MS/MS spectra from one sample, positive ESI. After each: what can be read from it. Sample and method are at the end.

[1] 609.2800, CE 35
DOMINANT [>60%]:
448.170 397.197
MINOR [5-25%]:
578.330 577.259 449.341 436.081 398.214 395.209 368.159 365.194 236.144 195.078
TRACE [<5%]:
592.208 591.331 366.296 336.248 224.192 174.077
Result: [M+H]+ of C33H40N2O9; best candidate, uncertain: Reserpine, COC(=O)C1C2CC3c4[nH]c5cc(OC)ccc5c4CCN3CC2CC(OC(=O)c2cc(OC)c(OC)c(OC)c2)C1OC. This scan alone may not settle the call. tR 3316 s.
Peak assignments: 195.078 C9H11N2O3+; 236.144 C17H18N+; 577.259 C32H37N2O8+ loss of CH4O
Possible structures for C33H40N2O9 [M+H]+ (probability): Reserpine, COC(=O)C1C2CC3c4[nH]c5cc(OC)ccc5c4CCN3CC2CC(OC(=O)c2cc(OC)c(OC)c(OC)c2)C1OC: 0.55; Methoserpidine, COC(=O)C1C2CC3c4[nH]c5ccc(OC)cc5c4CCN3CC2CC(OC(=O)c2cc(OC)c(OC)c(OC)c2)C1OC: 0.09; something else: 0.36

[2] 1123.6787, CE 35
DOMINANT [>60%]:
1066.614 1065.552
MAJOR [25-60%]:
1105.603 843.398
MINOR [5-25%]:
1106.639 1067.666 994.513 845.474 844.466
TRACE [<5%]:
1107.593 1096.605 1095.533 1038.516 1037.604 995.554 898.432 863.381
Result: Tentative composition C60H92N8NaO11+. This scan alone may not settle the call. tR 3317 s.

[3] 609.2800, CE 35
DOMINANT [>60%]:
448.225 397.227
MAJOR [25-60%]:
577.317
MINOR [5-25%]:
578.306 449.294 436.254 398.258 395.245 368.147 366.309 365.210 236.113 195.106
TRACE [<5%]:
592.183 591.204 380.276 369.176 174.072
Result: [M+H]+ of C33H40N2O9; best candidate, uncertain: Reserpine, COC(=O)C1C2CC3c4[nH]c5cc(OC)ccc5c4CCN3CC2CC(OC(=O)c2cc(OC)c(OC)c(OC)c2)C1OC. This scan alone may not settle the call. tR 3317 s.
Peak assignments: 236.113 C9H18NO6+; 397.227 C27H29N2O+
Possible structures for C33H40N2O9 [M+H]+ (probability): Reserpine, COC(=O)C1C2CC3c4[nH]c5cc(OC)ccc5c4CCN3CC2CC(OC(=O)c2cc(OC)c(OC)c(OC)c2)C1OC: 0.52; Methoserpidine, COC(=O)C1C2CC3c4[nH]c5ccc(OC)cc5c4CCN3CC2CC(OC(=O)c2cc(OC)c(OC)c(OC)c2)C1OC: 0.20; something else: 0.28

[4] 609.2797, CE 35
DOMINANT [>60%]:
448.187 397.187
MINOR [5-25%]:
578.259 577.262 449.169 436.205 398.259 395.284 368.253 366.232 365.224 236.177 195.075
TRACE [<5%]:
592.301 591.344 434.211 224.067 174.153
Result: [M+H]+ of C33H40N2O9; best candidate, uncertain: Reserpine, COC(=O)C1C2CC3c4[nH]c5cc(OC)ccc5c4CCN3CC2CC(OC(=O)c2cc(OC)c(OC)c(OC)c2)C1OC. This scan alone may not settle the call. tR 3319 s.
Peak assignments: 449.169 C25H25N2O6+ loss of C8H16O3
Possible structures for C33H40N2O9 [M+H]+ (probability): Reserpine, COC(=O)C1C2CC3c4[nH]c5cc(OC)ccc5c4CCN3CC2CC(OC(=O)c2cc(OC)c(OC)c(OC)c2)C1OC: 0.50; Methoserpidine, COC(=O)C1C2CC3c4[nH]c5ccc(OC)cc5c4CCN3CC2CC(OC(=O)c2cc(OC)c(OC)c(OC)c2)C1OC: 0.13; something else: 0.37

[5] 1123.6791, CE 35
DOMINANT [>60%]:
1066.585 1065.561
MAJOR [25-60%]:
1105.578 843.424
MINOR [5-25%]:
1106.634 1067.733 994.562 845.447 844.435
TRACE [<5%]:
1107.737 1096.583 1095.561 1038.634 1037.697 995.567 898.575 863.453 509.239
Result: Tentative composition C60H92N8NaO11+. This scan alone may not settle the call. Much of the strong signal is not assigned to this ion. tR 3320 s.

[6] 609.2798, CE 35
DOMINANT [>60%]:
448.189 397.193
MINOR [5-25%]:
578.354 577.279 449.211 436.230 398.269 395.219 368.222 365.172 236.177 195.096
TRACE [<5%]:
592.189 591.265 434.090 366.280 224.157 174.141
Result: [M+H]+ of C33H40N2O9; best candidate, uncertain: Reserpine, COC(=O)C1C2CC3c4[nH]c5cc(OC)ccc5c4CCN3CC2CC(OC(=O)c2cc(OC)c(OC)c(OC)c2)C1OC. This scan alone may not settle the call. tR 3320 s.
Peak assignments: 195.096 C6H15N2O5+; 366.280 C25H36NO+; 368.222 C23H30NO3+; 398.269 C25H36NO3+; 448.189 C30H26NO3+ loss of C3H15NO6
Possible structures for C33H40N2O9 [M+H]+ (probability): Reserpine, COC(=O)C1C2CC3c4[nH]c5cc(OC)ccc5c4CCN3CC2CC(OC(=O)c2cc(OC)c(OC)c(OC)c2)C1OC: 0.52; Methoserpidine, COC(=O)C1C2CC3c4[nH]c5ccc(OC)cc5c4CCN3CC2CC(OC(=O)c2cc(OC)c(OC)c(OC)c2)C1OC: 0.15; something else: 0.33

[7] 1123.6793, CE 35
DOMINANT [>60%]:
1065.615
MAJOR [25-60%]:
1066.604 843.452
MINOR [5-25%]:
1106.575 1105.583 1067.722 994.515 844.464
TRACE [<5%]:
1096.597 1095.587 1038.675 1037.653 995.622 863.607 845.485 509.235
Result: Tentatively Aureobasidin A, CCC(C)C1NC(=O)C2CCCN2C(=O)C(Cc2ccccc2)N(C)C(=O)C(Cc2ccccc2)NC(=O)C(C(C)C)N(C)C(=O)C(C(C)CC)OC(=O)C(C(C)(C)O)N(C)C(=O)C(CC(C)C)NC(=O)C(C(C)C)N(C)C1=O or a related isomer (C60H92N8O11, [M+Na]+). This scan alone may not settle the call. tR 3322 s.
Possible structures for C60H92N8O11 [M+Na]+ (probability): Aureobasidin A, CCC(C)C1NC(=O)C2CCCN2C(=O)C(Cc2ccccc2)N(C)C(=O)C(Cc2ccccc2)NC(=O)C(C(C)C)N(C)C(=O)C(C(C)CC)OC(=O)C(C(C)(C)O)N(C)C(=O)C(CC(C)C)NC(=O)C(C(C)C)N(C)C1=O: 0.68; something else: 0.32

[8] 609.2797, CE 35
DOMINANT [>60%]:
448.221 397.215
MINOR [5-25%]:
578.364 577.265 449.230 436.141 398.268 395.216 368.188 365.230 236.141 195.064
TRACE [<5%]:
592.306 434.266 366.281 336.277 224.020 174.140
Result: [M+H]+ of C33H40N2O9; best candidate, uncertain: Reserpine, COC(=O)C1C2CC3c4[nH]c5cc(OC)ccc5c4CCN3CC2CC(OC(=O)c2cc(OC)c(OC)c(OC)c2)C1OC. tR 3322 s.
Peak assignments: 195.064 C10H11O4+; 368.188 C22H26NO4+; 395.216 C20H31N2O6+; 398.268 C25H36NO3+; 436.141 C24H22NO7+ loss of C9H19NO2
Possible structures for C33H40N2O9 [M+H]+ (probability): Reserpine, COC(=O)C1C2CC3c4[nH]c5cc(OC)ccc5c4CCN3CC2CC(OC(=O)c2cc(OC)c(OC)c(OC)c2)C1OC: 0.56; Methoserpidine, COC(=O)C1C2CC3c4[nH]c5ccc(OC)cc5c4CCN3CC2CC(OC(=O)c2cc(OC)c(OC)c(OC)c2)C1OC: 0.18; something else: 0.26

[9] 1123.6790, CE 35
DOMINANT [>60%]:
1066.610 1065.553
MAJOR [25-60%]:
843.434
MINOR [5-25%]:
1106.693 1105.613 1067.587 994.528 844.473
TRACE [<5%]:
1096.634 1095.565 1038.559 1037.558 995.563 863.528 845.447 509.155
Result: Tentative composition C60H92N8NaO11+. This scan alone may not settle the call. Much of the strong signal is not assigned to this ion. tR 3323 s.

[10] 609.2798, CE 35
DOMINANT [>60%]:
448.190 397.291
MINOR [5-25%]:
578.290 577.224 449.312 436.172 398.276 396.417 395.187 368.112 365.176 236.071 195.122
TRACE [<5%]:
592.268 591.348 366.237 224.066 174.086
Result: [M+H]+ of C33H40N2O9; best candidate, uncertain: Reserpine, COC(=O)C1C2CC3c4[nH]c5cc(OC)ccc5c4CCN3CC2CC(OC(=O)c2cc(OC)c(OC)c(OC)c2)C1OC. This scan alone may not settle the call. tR 3324 s.
Peak assignments: 195.122 C8H19O5+; 236.071 C15H10NO2+; 365.176 C23H25O4+; 368.112 C20H18NO6+; 395.187 C24H27O5+; 397.291 C30H37+; 448.190 C30H26NO3+ loss of C3H15NO6
Possible structures for C33H40N2O9 [M+H]+ (probability): Reserpine, COC(=O)C1C2CC3c4[nH]c5cc(OC)ccc5c4CCN3CC2CC(OC(=O)c2cc(OC)c(OC)c(OC)c2)C1OC: 0.52; Methoserpidine, COC(=O)C1C2CC3c4[nH]c5ccc(OC)cc5c4CCN3CC2CC(OC(=O)c2cc(OC)c(OC)c(OC)c2)C1OC: 0.15; something else: 0.33

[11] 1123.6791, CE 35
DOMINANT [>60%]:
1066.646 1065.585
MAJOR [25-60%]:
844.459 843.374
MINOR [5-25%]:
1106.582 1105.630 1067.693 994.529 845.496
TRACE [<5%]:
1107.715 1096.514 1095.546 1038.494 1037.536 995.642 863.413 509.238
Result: Tentative composition C60H92N8NaO11+. This scan alone may not settle the call. tR 3325 s.
Peak assignments: 994.529 C52H73N7NaO11+ loss of C8H19N

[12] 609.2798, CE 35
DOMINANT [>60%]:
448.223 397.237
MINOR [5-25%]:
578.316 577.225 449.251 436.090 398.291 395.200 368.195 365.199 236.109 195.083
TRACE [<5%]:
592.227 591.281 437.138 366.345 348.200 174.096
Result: [M+H]+ of C33H40N2O9; probably Reserpine, COC(=O)C1C2CC3c4[nH]c5cc(OC)ccc5c4CCN3CC2CC(OC(=O)c2cc(OC)c(OC)c(OC)c2)C1OC or a near isomer. This scan alone may not settle the call. tR 3325 s.
Peak assignments: 236.109 C16H14NO+
Possible structures for C33H40N2O9 [M+H]+ (probability): Reserpine, COC(=O)C1C2CC3c4[nH]c5cc(OC)ccc5c4CCN3CC2CC(OC(=O)c2cc(OC)c(OC)c(OC)c2)C1OC: 0.40; Methoserpidine, COC(=O)C1C2CC3c4[nH]c5ccc(OC)cc5c4CCN3CC2CC(OC(=O)c2cc(OC)c(OC)c(OC)c2)C1OC: 0.12; something else: 0.48

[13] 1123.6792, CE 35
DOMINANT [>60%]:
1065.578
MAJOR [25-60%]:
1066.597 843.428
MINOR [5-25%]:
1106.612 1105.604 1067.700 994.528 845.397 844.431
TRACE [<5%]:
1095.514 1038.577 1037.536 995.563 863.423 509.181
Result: Tentative composition C60H92N8NaO11+. This scan alone may not settle the call. Much of the strong signal is not assigned to this ion. tR 3326 s.

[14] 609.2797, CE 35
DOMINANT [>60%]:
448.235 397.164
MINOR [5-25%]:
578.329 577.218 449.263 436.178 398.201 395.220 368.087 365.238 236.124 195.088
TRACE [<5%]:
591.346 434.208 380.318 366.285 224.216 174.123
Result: [M+H]+ of C33H40N2O9; best candidate, uncertain: Reserpine, COC(=O)C1C2CC3c4[nH]c5cc(OC)ccc5c4CCN3CC2CC(OC(=O)c2cc(OC)c(OC)c(OC)c2)C1OC. This scan alone may not settle the call. tR 3327 s.
Peak assignments: 195.088 C7H15O6+; 436.178 C25H26NO6+ loss of C8H15NO3; 448.235 C24H34NO7+ loss of C9H7NO2
Possible structures for C33H40N2O9 [M+H]+ (probability): Reserpine, COC(=O)C1C2CC3c4[nH]c5cc(OC)ccc5c4CCN3CC2CC(OC(=O)c2cc(OC)c(OC)c(OC)c2)C1OC: 0.52; Methoserpidine, COC(=O)C1C2CC3c4[nH]c5ccc(OC)cc5c4CCN3CC2CC(OC(=O)c2cc(OC)c(OC)c(OC)c2)C1OC: 0.15; something else: 0.33

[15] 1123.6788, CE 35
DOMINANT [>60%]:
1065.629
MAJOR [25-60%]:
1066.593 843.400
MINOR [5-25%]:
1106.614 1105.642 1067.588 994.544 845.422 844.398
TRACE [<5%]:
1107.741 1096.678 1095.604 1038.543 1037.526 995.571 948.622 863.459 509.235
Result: Tentatively Aureobasidin A, CCC(C)C1NC(=O)C2CCCN2C(=O)C(Cc2ccccc2)N(C)C(=O)C(Cc2ccccc2)NC(=O)C(C(C)C)N(C)C(=O)C(C(C)CC)OC(=O)C(C(C)(C)O)N(C)C(=O)C(CC(C)C)NC(=O)C(C(C)C)N(C)C1=O or a related isomer (C60H92N8O11, [M+Na]+). This scan alone may not settle the call. tR 3328 s.
Peak assignments: 994.544 C54H77N5NaO11+ loss of C6H15N3
Possible structures for C60H92N8O11 [M+Na]+ (probability): Aureobasidin A, CCC(C)C1NC(=O)C2CCCN2C(=O)C(Cc2ccccc2)N(C)C(=O)C(Cc2ccccc2)NC(=O)C(C(C)C)N(C)C(=O)C(C(C)CC)OC(=O)C(C(C)(C)O)N(C)C(=O)C(CC(C)C)NC(=O)C(C(C)C)N(C)C1=O: 0.14; something else: 0.86

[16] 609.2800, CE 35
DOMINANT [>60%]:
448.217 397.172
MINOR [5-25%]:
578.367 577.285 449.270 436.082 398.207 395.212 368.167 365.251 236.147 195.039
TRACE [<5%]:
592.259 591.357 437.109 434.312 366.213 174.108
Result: [M+H]+ of C33H40N2O9; probably Reserpine, COC(=O)C1C2CC3c4[nH]c5cc(OC)ccc5c4CCN3CC2CC(OC(=O)c2cc(OC)c(OC)c(OC)c2)C1OC or a near isomer. This scan alone may not settle the call. tR 3328 s.
Peak assignments: 195.039 C8H7N2O4+; 236.147 C10H22NO5+; 395.212 C27H27N2O+; 449.270 C29H37O4+ loss of C4H4N2O5
Possible structures for C33H40N2O9 [M+H]+ (probability): Reserpine, COC(=O)C1C2CC3c4[nH]c5cc(OC)ccc5c4CCN3CC2CC(OC(=O)c2cc(OC)c(OC)c(OC)c2)C1OC: 0.40; Methoserpidine, COC(=O)C1C2CC3c4[nH]c5ccc(OC)cc5c4CCN3CC2CC(OC(=O)c2cc(OC)c(OC)c(OC)c2)C1OC: 0.14; something else: 0.46

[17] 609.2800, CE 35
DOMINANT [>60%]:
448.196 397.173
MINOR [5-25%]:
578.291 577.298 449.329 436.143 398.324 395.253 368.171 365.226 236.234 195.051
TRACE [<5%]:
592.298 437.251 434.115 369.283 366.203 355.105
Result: [M+H]+ of C33H40N2O9; best candidate, uncertain: Reserpine, COC(=O)C1C2CC3c4[nH]c5cc(OC)ccc5c4CCN3CC2CC(OC(=O)c2cc(OC)c(OC)c(OC)c2)C1OC. This scan alone may not settle the call. tR 3330 s.
Peak assignments: 195.051 C6H11O7+; 368.171 C18H26NO7+; 395.253 C21H35N2O5+; 436.143 C24H22NO7+ loss of C9H19NO2; 448.196 C23H30NO8+ loss of C10H11NO
Possible structures for C33H40N2O9 [M+H]+ (probability): Reserpine, COC(=O)C1C2CC3c4[nH]c5cc(OC)ccc5c4CCN3CC2CC(OC(=O)c2cc(OC)c(OC)c(OC)c2)C1OC: 0.52; Methoserpidine, COC(=O)C1C2CC3c4[nH]c5ccc(OC)cc5c4CCN3CC2CC(OC(=O)c2cc(OC)c(OC)c(OC)c2)C1OC: 0.15; something else: 0.33

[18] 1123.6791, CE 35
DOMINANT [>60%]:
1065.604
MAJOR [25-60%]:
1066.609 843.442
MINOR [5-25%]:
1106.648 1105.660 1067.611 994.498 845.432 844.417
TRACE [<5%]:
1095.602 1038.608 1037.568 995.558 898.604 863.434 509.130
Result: Tentatively Aureobasidin A, CCC(C)C1NC(=O)C2CCCN2C(=O)C(Cc2ccccc2)N(C)C(=O)C(Cc2ccccc2)NC(=O)C(C(C)C)N(C)C(=O)C(C(C)CC)OC(=O)C(C(C)(C)O)N(C)C(=O)C(CC(C)C)NC(=O)C(C(C)C)N(C)C1=O or a related isomer (C60H92N8O11, [M+Na]+). This scan alone may not settle the call. tR 3331 s.
Peak assignments: 1065.604 C56H82N8NaO11+ loss of C4H10; 1105.660 C60H90N8NaO10+ loss of H2O; 1106.648 C60H89N7NaO11+ loss of NH3
Possible structures for C60H92N8O11 [M+Na]+ (probability): Aureobasidin A, CCC(C)C1NC(=O)C2CCCN2C(=O)C(Cc2ccccc2)N(C)C(=O)C(Cc2ccccc2)NC(=O)C(C(C)C)N(C)C(=O)C(C(C)CC)OC(=O)C(C(C)(C)O)N(C)C(=O)C(CC(C)C)NC(=O)C(C(C)C)N(C)C1=O: 0.14; something else: 0.86

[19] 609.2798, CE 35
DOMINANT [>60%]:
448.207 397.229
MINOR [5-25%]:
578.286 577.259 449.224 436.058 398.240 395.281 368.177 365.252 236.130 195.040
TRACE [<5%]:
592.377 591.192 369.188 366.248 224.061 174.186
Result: [M+H]+ of C33H40N2O9; probably Reserpine, COC(=O)C1C2CC3c4[nH]c5cc(OC)ccc5c4CCN3CC2CC(OC(=O)c2cc(OC)c(OC)c(OC)c2)C1OC or a near isomer. This scan alone may not settle the call. tR 3331 s.
Peak assignments: 195.040 C8H7N2O4+; 236.130 C13H18NO3+; 397.229 C27H29N2O+; 577.259 C32H37N2O8+ loss of CH4O
Possible structures for C33H40N2O9 [M+H]+ (probability): Reserpine, COC(=O)C1C2CC3c4[nH]c5cc(OC)ccc5c4CCN3CC2CC(OC(=O)c2cc(OC)c(OC)c(OC)c2)C1OC: 0.40; Methoserpidine, COC(=O)C1C2CC3c4[nH]c5ccc(OC)cc5c4CCN3CC2CC(OC(=O)c2cc(OC)c(OC)c(OC)c2)C1OC: 0.12; something else: 0.48

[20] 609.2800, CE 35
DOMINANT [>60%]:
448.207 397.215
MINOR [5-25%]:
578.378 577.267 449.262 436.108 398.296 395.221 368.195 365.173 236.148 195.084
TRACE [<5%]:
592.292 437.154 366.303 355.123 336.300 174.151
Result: [M+H]+ of C33H40N2O9; best candidate, uncertain: Reserpine, COC(=O)C1C2CC3c4[nH]c5cc(OC)ccc5c4CCN3CC2CC(OC(=O)c2cc(OC)c(OC)c(OC)c2)C1OC. tR 3333 s.
Peak assignments: 236.148 C10H22NO5+
Possible structures for C33H40N2O9 [M+H]+ (probability): Reserpine, COC(=O)C1C2CC3c4[nH]c5cc(OC)ccc5c4CCN3CC2CC(OC(=O)c2cc(OC)c(OC)c(OC)c2)C1OC: 0.56; something else: 0.44

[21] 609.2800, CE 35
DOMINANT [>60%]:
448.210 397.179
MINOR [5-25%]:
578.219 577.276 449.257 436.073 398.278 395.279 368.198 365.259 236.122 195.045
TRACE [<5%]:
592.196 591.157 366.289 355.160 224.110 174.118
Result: [M+H]+ of C33H40N2O9; probably Reserpine, COC(=O)C1C2CC3c4[nH]c5cc(OC)ccc5c4CCN3CC2CC(OC(=O)c2cc(OC)c(OC)c(OC)c2)C1OC or a near isomer. This scan alone may not settle the call. tR 3334 s.
Peak assignments: 195.045 C13H7O2+; 365.259 C24H33N2O+; 448.210 C27H30NO5+ loss of C6H11NO4
Possible structures for C33H40N2O9 [M+H]+ (probability): Reserpine, COC(=O)C1C2CC3c4[nH]c5cc(OC)ccc5c4CCN3CC2CC(OC(=O)c2cc(OC)c(OC)c(OC)c2)C1OC: 0.40; Methoserpidine, COC(=O)C1C2CC3c4[nH]c5ccc(OC)cc5c4CCN3CC2CC(OC(=O)c2cc(OC)c(OC)c(OC)c2)C1OC: 0.14; something else: 0.46

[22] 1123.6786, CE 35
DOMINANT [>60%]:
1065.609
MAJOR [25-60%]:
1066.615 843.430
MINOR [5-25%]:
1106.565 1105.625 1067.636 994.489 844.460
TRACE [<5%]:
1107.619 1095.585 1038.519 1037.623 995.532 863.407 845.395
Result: Tentatively Aureobasidin A, CCC(C)C1NC(=O)C2CCCN2C(=O)C(Cc2ccccc2)N(C)C(=O)C(Cc2ccccc2)NC(=O)C(C(C)C)N(C)C(=O)C(C(C)CC)OC(=O)C(C(C)(C)O)N(C)C(=O)C(CC(C)C)NC(=O)C(C(C)C)N(C)C1=O or a related isomer (C60H92N8O11, [M+Na]+). This scan alone may not settle the call. tR 3336 s.
Peak assignments: 1066.615 C57H85N7NaO11+ loss of C3H7N
Possible structures for C60H92N8O11 [M+Na]+ (probability): Aureobasidin A, CCC(C)C1NC(=O)C2CCCN2C(=O)C(Cc2ccccc2)N(C)C(=O)C(Cc2ccccc2)NC(=O)C(C(C)C)N(C)C(=O)C(C(C)CC)OC(=O)C(C(C)(C)O)N(C)C(=O)C(CC(C)C)NC(=O)C(C(C)C)N(C)C1=O: 0.14; something else: 0.86

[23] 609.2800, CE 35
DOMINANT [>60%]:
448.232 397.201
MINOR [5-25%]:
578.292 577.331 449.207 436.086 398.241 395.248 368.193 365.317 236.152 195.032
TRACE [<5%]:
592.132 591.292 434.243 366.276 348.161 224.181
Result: [M+H]+ of C33H40N2O9; best candidate, uncertain: Reserpine, COC(=O)C1C2CC3c4[nH]c5cc(OC)ccc5c4CCN3CC2CC(OC(=O)c2cc(OC)c(OC)c(OC)c2)C1OC. This scan alone may not settle the call. tR 3336 s.
Peak assignments: 368.193 C15H30NO9+; 395.248 C28H31N2+; 397.201 C24H29O5+; 448.232 C24H34NO7+ loss of C9H7NO2
Possible structures for C33H40N2O9 [M+H]+ (probability): Reserpine, COC(=O)C1C2CC3c4[nH]c5cc(OC)ccc5c4CCN3CC2CC(OC(=O)c2cc(OC)c(OC)c(OC)c2)C1OC: 0.50; Methoserpidine, COC(=O)C1C2CC3c4[nH]c5ccc(OC)cc5c4CCN3CC2CC(OC(=O)c2cc(OC)c(OC)c(OC)c2)C1OC: 0.17; something else: 0.33

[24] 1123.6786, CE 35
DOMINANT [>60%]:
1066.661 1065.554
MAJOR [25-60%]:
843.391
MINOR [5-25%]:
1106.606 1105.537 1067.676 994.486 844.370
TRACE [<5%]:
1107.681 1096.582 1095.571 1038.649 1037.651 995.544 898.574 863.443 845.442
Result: Tentative composition C60H92N8NaO11+. This scan alone may not settle the call. Much of the strong signal is not assigned to this ion. tR 3337 s.

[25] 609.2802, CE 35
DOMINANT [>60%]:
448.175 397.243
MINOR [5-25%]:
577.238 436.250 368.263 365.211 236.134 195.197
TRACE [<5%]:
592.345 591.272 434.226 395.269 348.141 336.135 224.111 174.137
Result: C33H41N2O9+; most likely C33H40N2O9 as [M+H]+. No structure assigned. This scan alone may not settle the call. tR 3338 s.
Peak assignments: 448.175 C26H26NO6+ loss of C7H15NO3
Possible structures for C33H40N2O9 [M+H]+ (probability): Methoserpidine, COC(=O)C1C2CC3c4[nH]c5ccc(OC)cc5c4CCN3CC2CC(OC(=O)c2cc(OC)c(OC)c(OC)c2)C1OC: 0.29; Reserpine, COC(=O)C1C2CC3c4[nH]c5cc(OC)ccc5c4CCN3CC2CC(OC(=O)c2cc(OC)c(OC)c(OC)c2)C1OC: 0.07; something else: 0.64

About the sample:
Species named by the depositors: Cucurbita maxima
Instrument: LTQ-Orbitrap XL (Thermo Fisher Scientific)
Sample metadata: treatment: raw; isolate: KDRI2022_SE67_CM0001; tissue: fruit; organism: Cucurbita maxima
Study: LC-MS analysis of boiled squash
